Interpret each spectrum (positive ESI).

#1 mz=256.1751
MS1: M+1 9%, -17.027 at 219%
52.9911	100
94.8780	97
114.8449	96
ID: Tentative composition C10H26NO6+. This ion alone may not settle the call. Much of the strong signal is not assigned to this ion. tR 9.9 min. Collision energy 50.

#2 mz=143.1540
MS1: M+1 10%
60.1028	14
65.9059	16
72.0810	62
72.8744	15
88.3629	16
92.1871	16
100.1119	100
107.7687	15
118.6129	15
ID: Composition C8H19N2+; not identified further. tR 9.9 min. Collision energy 50.
Fragment ions: 100.1119: C6H14N+ loss of C2H5N; 72.0810: C4H10N+ loss of C4H9N

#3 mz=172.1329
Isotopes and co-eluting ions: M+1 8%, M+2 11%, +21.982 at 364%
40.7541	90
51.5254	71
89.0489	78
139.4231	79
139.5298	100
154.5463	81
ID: Composition C9H18NO2+; not identified further. This scan alone may not settle the call. Much of the strong signal is not assigned to this ion. tR 9.9 min. Collision energy 50.

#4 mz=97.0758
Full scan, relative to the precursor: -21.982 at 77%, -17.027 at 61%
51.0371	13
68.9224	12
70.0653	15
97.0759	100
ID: Composition C5H9N2+; not identified further. tR 9.9 min. Collision energy 50.

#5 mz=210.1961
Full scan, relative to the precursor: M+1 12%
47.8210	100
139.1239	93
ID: Composition C12H24N3+; not identified further. This scan alone may not settle the call. Much of the strong signal is not assigned to this ion. tR 9.9 min. Collision energy 50.

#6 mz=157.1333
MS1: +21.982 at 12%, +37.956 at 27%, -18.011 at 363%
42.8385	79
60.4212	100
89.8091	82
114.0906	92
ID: Composition C8H17N2O+; not identified further. This scan alone may not settle the call. Much of the strong signal is not assigned to this ion. tR 9.9 min. Collision energy 50.

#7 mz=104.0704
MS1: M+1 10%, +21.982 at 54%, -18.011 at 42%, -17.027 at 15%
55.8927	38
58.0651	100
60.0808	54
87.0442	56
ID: Composition C4H10NO2+; not identified further. tR 9.9 min. Collision energy 50.
Candidates, with the chance of each: gamma-Butyrolactone, O=C1CCCO1 as [M+NH4]+, p=0.30; N-Ethylglycine, CCNCC(=O)O as [M+H]+, p=0.07; something else, p=0.63
Fragment ions: 87.0442: C4H7O2+ loss of NH3; 60.0808: C3H10N+ loss of CO2; 58.0651: C3H8N+ loss of CH2O2

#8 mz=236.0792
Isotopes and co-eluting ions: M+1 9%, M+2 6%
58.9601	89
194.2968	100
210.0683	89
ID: Composition C9H15KN3O2+; not identified further. This ion alone may not settle the call. Much of the strong signal is not assigned to this ion. tR 9.9 min. Collision energy 50.

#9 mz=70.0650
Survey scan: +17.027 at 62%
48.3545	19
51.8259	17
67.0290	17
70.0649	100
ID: Composition C4H8N+; not identified further. Possibly formed in the source. tR 9.9 min. Collision energy 50.

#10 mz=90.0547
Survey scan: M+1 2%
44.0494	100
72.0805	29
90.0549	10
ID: Tentatively Alanine, CC(N)C(=O)O (C3H7NO2, [M+H]+). tR 9.9 min. Collision energy 50.
Candidates for C3H7NO2 [M+H]+, with the chance of each: Alanine, CC(N)C(=O)O, p=0.51; Sarcosine, CNCC(=O)O, p=0.13; something else, p=0.36
Fragment ions: 90.0549: C3H8NO2+ (precursor); 44.0494: C2H6N+ loss of CH2O2

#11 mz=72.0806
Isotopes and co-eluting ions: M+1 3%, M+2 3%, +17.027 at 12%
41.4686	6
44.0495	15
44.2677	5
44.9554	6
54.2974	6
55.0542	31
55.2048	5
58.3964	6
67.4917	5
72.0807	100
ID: Likely formula C4H9N ([M+H]+, ion C4H10N+). tR 9.9 min. Collision energy 50.
Candidates for C4H9N [M+H]+, with the chance of each: Pyrrolidine, C1CCNC1, p=0.06; butan-1-imine, CCCC=N, p=0.04; 2,3-dimethylaziridine, CC1NC1C, p=0.04; something else, p=0.86
Fragment ions: 72.0807: C4H10N+ (precursor); 55.0542: C4H7+ loss of NH3; 44.0495: C2H6N+ loss of C2H4

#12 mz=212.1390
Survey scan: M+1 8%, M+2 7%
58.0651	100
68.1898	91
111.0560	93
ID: Likely formula C10H17N3O2 ([M+H]+, ion C10H18N3O2+). tR 9.9 min. Collision energy 50.
Fragment ions: 111.0560: C5H7N2O+; 58.0651: C3H8N+

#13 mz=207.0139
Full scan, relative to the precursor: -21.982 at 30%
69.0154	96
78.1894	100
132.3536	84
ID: Tentative composition C5H9KN2NaO3+. This ion alone may not settle the call. Much of the strong signal is not assigned to this ion. tR 9.9 min. Collision energy 50.

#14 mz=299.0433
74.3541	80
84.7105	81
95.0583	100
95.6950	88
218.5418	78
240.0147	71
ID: Tentative composition C8H17KN2NaO4S+. This ion alone may not settle the call. Much of the strong signal is not assigned to this ion. The spectrum may be mixed. tR 9.9 min. Collision energy 50.

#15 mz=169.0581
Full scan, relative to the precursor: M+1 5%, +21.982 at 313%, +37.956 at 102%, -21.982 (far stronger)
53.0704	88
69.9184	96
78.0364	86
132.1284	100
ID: Composition C5H10N2NaO3+; not identified further. This ion alone may not settle the call. Much of the strong signal is not assigned to this ion. tR 9.9 min. Collision energy 50.

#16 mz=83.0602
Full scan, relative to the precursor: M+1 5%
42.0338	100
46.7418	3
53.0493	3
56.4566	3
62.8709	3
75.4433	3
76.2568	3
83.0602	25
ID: Composition C4H7N2+; not identified further. This scan alone may not settle the call. tR 9.9 min. Collision energy 50.
Fragment ions: 83.0602: C4H7N2+ (precursor); 42.0338: C2H4N+ loss of C2H3N

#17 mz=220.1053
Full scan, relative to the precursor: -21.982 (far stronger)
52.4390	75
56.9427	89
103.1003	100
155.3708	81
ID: Tentative composition C9H15N3NaO2+. This scan alone may not settle the call. Much of the strong signal is not assigned to this ion. tR 9.9 min. Collision energy 50.

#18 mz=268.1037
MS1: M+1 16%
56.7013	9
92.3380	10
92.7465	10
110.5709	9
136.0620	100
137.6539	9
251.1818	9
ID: Composition C10H14N5O4+; not identified further. This scan alone may not settle the call. tR 9.9 min. Collision energy 50.
Candidates for C10H13N5O4 [M+H]+, with the chance of each: 2-(hydroxymethyl)-5-(2-imino-1H-purin-9-yl)oxolane-3,4-diol, N=c1nc2c(c[nH]1)ncn2C1OC(CO)C(O)C1O, p=0.12; Adenosine, Nc1ncnc2c1ncn2C1OC(CO)C(O)C1O, p=0.04; 2-(6-aminopurin-9-yl)oxane-3,4,5-triol, Nc1ncnc2c1ncn2C1OCC(O)C(O)C1O, p=0.03; something else, p=0.81
Fragment ions: 136.0620: C5H6N5+

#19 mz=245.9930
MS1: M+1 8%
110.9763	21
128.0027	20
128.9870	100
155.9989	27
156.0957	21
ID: Reads as inorganic or metal-containing ion. tR 9.9 min. Collision energy 50.

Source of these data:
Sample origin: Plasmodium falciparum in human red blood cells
MS platform: Thermo Orbitrap Exploris 240
This injection: health: infected; strain: PfD7-GFP; treatment: vehicle (DMSO); material: red blood cells; time: 12 h; chromatography: HILIC; Atlantis Premier BEH Z-HILIC (100 x 2.1mm, 1.7um)
Dataset: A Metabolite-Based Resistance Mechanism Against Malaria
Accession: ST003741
